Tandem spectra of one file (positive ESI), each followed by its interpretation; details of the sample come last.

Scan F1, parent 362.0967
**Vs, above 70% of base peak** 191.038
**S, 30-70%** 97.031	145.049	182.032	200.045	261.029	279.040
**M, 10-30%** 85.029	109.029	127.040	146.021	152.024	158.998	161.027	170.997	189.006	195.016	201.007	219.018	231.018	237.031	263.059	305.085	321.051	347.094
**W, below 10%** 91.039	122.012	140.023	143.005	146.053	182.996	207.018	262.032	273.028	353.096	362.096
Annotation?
Precursor loses C6H10O5 to 200.045. Low-mass fragments fit 109.029 C6H5O2+, 91.039 C3H7O3+, 85.029 C4H5O2+. RT = 0.4 min

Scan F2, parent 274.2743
**Vs, above 70% of base peak** 274.275 [precursor]
**M, 10-30%** 256.264 [C16H34NO+]
**W, below 10%** 89.079	102.094	106.087 [C4H12NO2+]	106.134	107.093	131.000	135.082	142.105	149.008	159.032	186.925	192.897	211.859	214.919	217.140	219.060	230.245	231.247	255.932	257.268	258.263
Best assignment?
C16H36NO2+; most likely C16H35NO2 as [M+H]+. No structure assigned. (p = 0.81). RT = 5.3 min.
Possible structures (probability): Lauryldiethanolamine, CCCCCCCCCCCCN(CCO)CCO as [M+H]+ 9%; Palmitic acid, CCCCCCCCCCCCCCCC(=O)O as [M+NH4]+ 6%; something else 85%

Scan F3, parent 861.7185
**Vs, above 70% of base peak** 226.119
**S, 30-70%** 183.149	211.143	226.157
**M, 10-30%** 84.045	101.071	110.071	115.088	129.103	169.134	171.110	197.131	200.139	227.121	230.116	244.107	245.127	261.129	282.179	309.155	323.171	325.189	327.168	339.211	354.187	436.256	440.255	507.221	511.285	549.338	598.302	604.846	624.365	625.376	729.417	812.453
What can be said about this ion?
Low-mass fragments fit 169.134 C9H17N2O+, 129.103 C6H13N2O+, 110.071 C5H8N3+, 101.071 C4H9N2O+. RT = 5.0 min

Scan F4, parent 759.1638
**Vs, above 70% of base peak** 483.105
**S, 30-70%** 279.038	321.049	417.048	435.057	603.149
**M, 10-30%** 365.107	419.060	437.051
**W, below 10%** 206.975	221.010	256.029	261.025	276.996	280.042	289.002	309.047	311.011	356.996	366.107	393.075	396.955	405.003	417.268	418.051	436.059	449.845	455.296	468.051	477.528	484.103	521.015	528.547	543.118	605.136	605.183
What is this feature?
Precursor loses C12H20O10 to 435.057. RT = 0.6 min

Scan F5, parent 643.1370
**Vs, above 70% of base peak** 333.064
**M, 10-30%** 622.026
**W, below 10%** 202.993	239.054	240.004	251.104	323.961	335.058	349.026	355.016	376.182	377.952	383.005	404.975	428.922	429.051	438.424	458.886	459.412	464.960	484.845	514.548	515.055	516.945	521.213	542.018 [C18H13N7NaO8S2+]	567.033	570.950	610.946
What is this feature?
Composition C24H28N8NaO8S2+; not identified further. This scan alone may not settle the call. (p = 0.94). RT = 3.9 min

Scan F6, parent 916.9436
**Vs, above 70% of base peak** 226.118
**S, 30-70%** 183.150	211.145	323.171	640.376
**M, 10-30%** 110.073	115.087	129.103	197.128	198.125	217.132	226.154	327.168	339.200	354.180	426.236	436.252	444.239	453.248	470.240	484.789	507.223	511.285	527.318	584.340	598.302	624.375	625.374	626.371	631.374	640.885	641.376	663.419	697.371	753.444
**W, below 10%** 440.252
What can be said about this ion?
Low-mass fragments fit 129.103 C6H13N2O+, 115.087 C5H11N2O+. RT = 5.1 min

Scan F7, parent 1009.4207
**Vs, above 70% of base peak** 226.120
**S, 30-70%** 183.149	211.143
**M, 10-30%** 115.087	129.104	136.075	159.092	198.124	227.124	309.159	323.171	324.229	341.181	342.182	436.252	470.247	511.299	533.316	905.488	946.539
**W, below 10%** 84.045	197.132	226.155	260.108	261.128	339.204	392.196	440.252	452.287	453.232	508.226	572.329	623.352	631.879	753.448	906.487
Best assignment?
Low-mass fragments fit 159.092 C10H11N2+, 115.087 C5H11N2O+, 84.045 C4H6NO+. RT = 5.1 min

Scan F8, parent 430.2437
**Vs, above 70% of base peak** 216.124 [C10H18NO4+]
**S, 30-70%** 159.066 [C7H11O4+]
**M, 10-30%** 115.039 [C5H7O3+]	217.126	242.141	430.239 [precursor]
**W, below 10%** 99.045 [C5H7O2+]	102.105	116.042	123.118	124.067	128.103	149.012	160.069	164.988	176.018	180.987	193.939	218.127	233.946	234.925	255.996	274.899	280.960	281.098	281.997	286.995	294.956	303.183	306.005	313.011	359.024
Identity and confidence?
Ion formula probably C21H36NO8+. This scan alone may not settle the call. (p = 0.80). RT = 3.4 min

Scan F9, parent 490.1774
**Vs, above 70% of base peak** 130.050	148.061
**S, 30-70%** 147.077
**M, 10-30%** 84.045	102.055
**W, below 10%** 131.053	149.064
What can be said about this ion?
Likely magnesium adduct ion: MgC17H30N4O11+. (p = 0.56). RT = 0.3 min

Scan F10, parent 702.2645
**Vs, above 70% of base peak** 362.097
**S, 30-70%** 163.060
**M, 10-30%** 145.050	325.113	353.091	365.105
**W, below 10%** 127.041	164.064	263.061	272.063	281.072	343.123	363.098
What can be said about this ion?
Not annotated. RT = 0.4 min

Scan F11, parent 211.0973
**Vs, above 70% of base peak** 105.034 [C7H5O+ benzoyl]
**S, 30-70%** 149.060 [C9H9O2+]
**M, 10-30%** 77.040
**W, below 10%** 113.019	131.005	148.109	150.063	150.964	151.046	167.026	179.028	191.070	201.865
What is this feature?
[M+H]+ of C11H14O4, probably 2-(2-Hydroxyethoxy)ethyl benzoate, O=C(OCCOCCO)c1ccccc1. Likely class: Benzene and substituted derivatives. This scan alone may not settle the call. (p = 0.70). RT = 3.7 min.
Possible structures for C11H14O4 [M+H]+ (probability): 2-(2-Hydroxyethoxy)ethyl benzoate, O=C(OCCOCCO)c1ccccc1 70%; something else 30%

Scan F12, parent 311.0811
**Vs, above 70% of base peak** 156.077 [C6H10N3O2+]
**S, 30-70%** 108.045 [C6H6NO+]
**M, 10-30%** 92.050 [C6H6N+]	154.061 [C6H8N3O2+]	156.012 [C6H6NO2S+]	173.057	245.103 [C12H13N4O2+]	311.080 [precursor]
**W, below 10%** 127.050 [C5H7N2O2+]	141.054	155.068	157.049	157.080	218.022 [C6H8N3O4S+]	230.082
Best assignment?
[M+H]+ of C12H14N4O4S, probably Sulfadimethoxine, COc1cc(NS(=O)(=O)c2ccc(N)cc2)nc(OC)n1. Likely class: Benzene and substituted derivatives. (p = 0.78). RT = 3.9 min.
Possible structures for C12H14N4O4S [M+H]+ (probability): Sulfadimethoxine, COc1cc(NS(=O)(=O)c2ccc(N)cc2)nc(OC)n1 78%; sulphamoprine, COc1cc(OC)nc(NS(=O)(=O)c2ccc(N)cc2)n1 9%; Sulfadoxine, COc1ncnc(NS(=O)(=O)c2ccc(N)cc2)c1OC 5%; something else 8%

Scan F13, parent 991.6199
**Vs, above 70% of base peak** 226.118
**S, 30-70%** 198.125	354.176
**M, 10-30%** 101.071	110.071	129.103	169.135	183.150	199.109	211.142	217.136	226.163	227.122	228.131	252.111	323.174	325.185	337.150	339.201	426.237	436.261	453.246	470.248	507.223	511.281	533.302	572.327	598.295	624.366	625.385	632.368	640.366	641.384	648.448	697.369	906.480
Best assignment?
Low-mass fragments fit 129.103 C6H13N2O+, 110.071 C5H8N3+, 101.071 C4H9N2O+. RT = 5.2 min

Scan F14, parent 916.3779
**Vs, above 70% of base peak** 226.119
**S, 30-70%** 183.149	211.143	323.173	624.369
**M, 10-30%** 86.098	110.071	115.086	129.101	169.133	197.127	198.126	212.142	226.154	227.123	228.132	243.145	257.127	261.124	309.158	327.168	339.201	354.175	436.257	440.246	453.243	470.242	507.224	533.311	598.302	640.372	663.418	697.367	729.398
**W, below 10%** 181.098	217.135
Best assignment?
Low-mass fragments fit 115.086 C5H11N2O+, 110.071 C5H8N3+. RT = 5.0 min

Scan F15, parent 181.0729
**Vs, above 70% of base peak** 124.051 [C5H6N3O+]
**M, 10-30%** 125.058 [C5H7N3O+•]	142.058	181.075
**W, below 10%** 84.959	126.055	132.980	135.092	148.967
Identity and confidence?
[M+H]+ of C7H8N4O2, probably Theophylline, Cn1c(=O)c2[nH]cnc2n(C)c1=O. (p = 0.76). RT = 0.9 min.
Possible structures for C7H8N4O2 [M+H]+ (probability): Theophylline, Cn1c(=O)c2[nH]cnc2n(C)c1=O 76%; Paraxanthine, Cn1c(O)nc2ncn(C)c2c1=O 4%; something else 20%

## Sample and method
Organism or sample type: Homo sapiens
Instrument: maXis
Study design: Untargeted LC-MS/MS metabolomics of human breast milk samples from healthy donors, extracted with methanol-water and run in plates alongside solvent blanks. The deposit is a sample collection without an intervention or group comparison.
Sample: extract: methanol-water (4:1); clinical group: healthy; method: positive ESI, C18 RP-UPLC, maXis Impact, 5 uL injection; material: breast milk
